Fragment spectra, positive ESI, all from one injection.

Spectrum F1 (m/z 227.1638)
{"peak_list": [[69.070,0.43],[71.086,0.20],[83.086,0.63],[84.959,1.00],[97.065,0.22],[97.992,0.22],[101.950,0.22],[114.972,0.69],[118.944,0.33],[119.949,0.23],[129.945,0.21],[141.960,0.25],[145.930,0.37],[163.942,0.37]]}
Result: Fragments with one fitting formula: 97.065 C6H9O+, 83.086 C6H11+, 71.086 C5H11+, 69.070 C5H9+. Retention time: 18.0 min.

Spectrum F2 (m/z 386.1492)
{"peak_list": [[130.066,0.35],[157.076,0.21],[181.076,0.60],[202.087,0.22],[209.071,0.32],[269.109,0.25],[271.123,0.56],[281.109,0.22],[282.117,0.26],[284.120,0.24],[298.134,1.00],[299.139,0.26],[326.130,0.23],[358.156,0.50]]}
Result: Reads as calcium adduct ion (CaC17H27N2O4Na+). Retention time: 18.1 min.

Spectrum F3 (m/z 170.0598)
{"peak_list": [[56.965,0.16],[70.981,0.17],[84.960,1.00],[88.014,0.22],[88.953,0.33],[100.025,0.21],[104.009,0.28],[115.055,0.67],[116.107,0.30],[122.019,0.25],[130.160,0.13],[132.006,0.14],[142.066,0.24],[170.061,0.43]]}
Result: Tentative composition C11H8NO+. Much of the strong signal is not assigned to this ion. Retention time: 17.9 min.

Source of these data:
Organism: Pseudomonas putida
Instrument: maXis
Preparation in this study: Cultures grown in DMBgly, KsB, MM9 or R4 media; extracts analysed by LC-MS/MS on a maXis qTOF.
Medium: DMBgly
Strain: BW11M1
Study: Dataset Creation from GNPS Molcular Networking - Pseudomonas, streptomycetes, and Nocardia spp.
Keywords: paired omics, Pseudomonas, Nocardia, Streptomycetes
